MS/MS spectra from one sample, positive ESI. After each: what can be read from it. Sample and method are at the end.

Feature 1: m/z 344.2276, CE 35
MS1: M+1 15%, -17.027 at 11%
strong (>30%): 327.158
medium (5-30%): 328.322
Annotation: The ion is C14H34NO8+. A better scan would help confirm this. Some main peaks are unassigned, so the spectrum may be mixed. tR 1548 s.

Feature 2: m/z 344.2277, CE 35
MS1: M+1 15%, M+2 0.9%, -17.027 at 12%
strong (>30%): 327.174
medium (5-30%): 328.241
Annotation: The ion is C14H34NO8+. A better scan would help confirm this. Some main peaks are unassigned, so the spectrum may be mixed. tR 1548 s.

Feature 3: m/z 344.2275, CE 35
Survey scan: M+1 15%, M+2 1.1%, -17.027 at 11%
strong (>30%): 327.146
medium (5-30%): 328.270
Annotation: The ion is C14H34NO8+. A better scan would help confirm this. Some main peaks are unassigned, so the spectrum may be mixed. tR 1549 s.

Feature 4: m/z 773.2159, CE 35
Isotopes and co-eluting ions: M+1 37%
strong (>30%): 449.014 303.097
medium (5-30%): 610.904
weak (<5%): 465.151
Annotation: Ion formula probably C33H41O21+. A better scan would help confirm this. Some main peaks are unassigned, so the spectrum may be mixed. tR 1678 s.

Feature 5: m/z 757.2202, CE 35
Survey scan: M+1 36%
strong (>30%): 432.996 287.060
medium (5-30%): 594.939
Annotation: C33H41O20+; most likely C33H41O20 as [M]+. No structure assigned. Some main peaks are unassigned, so the spectrum may be mixed. tR 1764 s.

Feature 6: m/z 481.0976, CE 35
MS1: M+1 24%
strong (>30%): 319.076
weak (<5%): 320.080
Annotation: Ion formula probably C21H21O13+. A better scan would help confirm this. Some main peaks are unassigned, so the spectrum may be mixed. tR 1827 s.

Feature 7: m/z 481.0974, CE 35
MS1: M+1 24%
strong (>30%): 319.061 [C19H11O5+]
Annotation: [M+H]+ of C21H20O13; a weak lead is Quercetagitrin, O=c1c(O)c(-c2ccc(O)c(O)c2)oc2cc(OC3OC(CO)C(O)C(O)C3O)c(O)c(O)c12 or something close to it. Likely class: Flavonoids. A better scan would help confirm this. tR 1829 s.
Structure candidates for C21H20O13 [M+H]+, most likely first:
  Gossypin, O=c1c(O)c(-c2ccc(O)c(O)c2)oc2c(OC3OC(CO)C(O)C(O)C3O)c(O)cc(O)c12, p=0.16
  Quercetagitrin, O=c1c(O)c(-c2ccc(O)c(O)c2)oc2cc(OC3OC(CO)C(O)C(O)C3O)c(O)c(O)c12, p=0.03
  something else, p=0.81

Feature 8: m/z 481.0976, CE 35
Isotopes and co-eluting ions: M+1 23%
strong (>30%): 319.084 [C16H15O7+]
Annotation: [M+H]+ of C21H20O13; a weak lead is Quercetagitrin, O=c1c(O)c(-c2ccc(O)c(O)c2)oc2cc(OC3OC(CO)C(O)C(O)C3O)c(O)c(O)c12 or something close to it. Likely class: Flavonoids. A better scan would help confirm this. tR 1829 s.
Structure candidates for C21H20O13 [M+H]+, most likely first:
  Gossypin, O=c1c(O)c(-c2ccc(O)c(O)c2)oc2c(OC3OC(CO)C(O)C(O)C3O)c(O)cc(O)c12, p=0.16
  Quercetagitrin, O=c1c(O)c(-c2ccc(O)c(O)c2)oc2cc(OC3OC(CO)C(O)C(O)C3O)c(O)c(O)c12, p=0.03
  something else, p=0.81

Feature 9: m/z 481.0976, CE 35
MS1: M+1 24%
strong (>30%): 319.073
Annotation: Ion formula probably C21H21O13+. A better scan would help confirm this. Some main peaks are unassigned, so the spectrum may be mixed. tR 1830 s.

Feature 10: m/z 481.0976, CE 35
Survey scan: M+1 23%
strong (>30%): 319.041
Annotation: Ion formula probably C21H21O13+. A better scan would help confirm this. Some main peaks are unassigned, so the spectrum may be mixed. tR 1832 s.

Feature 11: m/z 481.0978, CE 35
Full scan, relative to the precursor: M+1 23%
strong (>30%): 319.029 [C11H11O11+]
weak (<5%): 320.098
Annotation: [M+H]+ of C21H20O13; a weak lead is Quercetagitrin, O=c1c(O)c(-c2ccc(O)c(O)c2)oc2cc(OC3OC(CO)C(O)C(O)C3O)c(O)c(O)c12 or something close to it. Likely class: Flavonoids. A better scan would help confirm this. tR 1832 s.
Structure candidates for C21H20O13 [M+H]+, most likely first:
  Gossypin, O=c1c(O)c(-c2ccc(O)c(O)c2)oc2c(OC3OC(CO)C(O)C(O)C3O)c(O)cc(O)c12, p=0.16
  Quercetagitrin, O=c1c(O)c(-c2ccc(O)c(O)c2)oc2cc(OC3OC(CO)C(O)C(O)C3O)c(O)c(O)c12, p=0.03
  something else, p=0.81

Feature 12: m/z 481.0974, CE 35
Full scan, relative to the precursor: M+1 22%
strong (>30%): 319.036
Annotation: Ion formula probably C21H21O13+. A better scan would help confirm this. Some main peaks are unassigned, so the spectrum may be mixed. tR 1833 s.

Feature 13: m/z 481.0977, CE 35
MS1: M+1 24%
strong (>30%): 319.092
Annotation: Ion formula probably C21H21O13+. A better scan would help confirm this. Some main peaks are unassigned, so the spectrum may be mixed. tR 1834 s.

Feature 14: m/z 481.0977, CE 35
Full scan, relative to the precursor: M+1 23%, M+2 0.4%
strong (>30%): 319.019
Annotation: Ion formula probably C21H21O13+. A better scan would help confirm this. Some main peaks are unassigned, so the spectrum may be mixed. tR 1834 s.

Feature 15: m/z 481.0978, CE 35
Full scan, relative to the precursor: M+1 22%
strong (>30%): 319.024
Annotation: [M+H]+ of C21H20O13; a weak lead is Quercetagitrin, O=c1c(O)c(-c2ccc(O)c(O)c2)oc2cc(OC3OC(CO)C(O)C(O)C3O)c(O)c(O)c12 or something close to it. Likely class: Flavonoids. A better scan would help confirm this. tR 1835 s.
Structure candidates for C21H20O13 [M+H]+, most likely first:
  Gossypin, O=c1c(O)c(-c2ccc(O)c(O)c2)oc2c(OC3OC(CO)C(O)C(O)C3O)c(O)cc(O)c12, p=0.16
  Quercetagitrin, O=c1c(O)c(-c2ccc(O)c(O)c2)oc2cc(OC3OC(CO)C(O)C(O)C3O)c(O)c(O)c12, p=0.03
  something else, p=0.81

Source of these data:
Listed for the study as a whole: Lotus japonicus, blank sample
MS platform: LTQ-FT (Thermo Fisher Scientific)
Run details: tissue: flower; organism: Lotus japonicus; ecotype: MG-20
Dataset: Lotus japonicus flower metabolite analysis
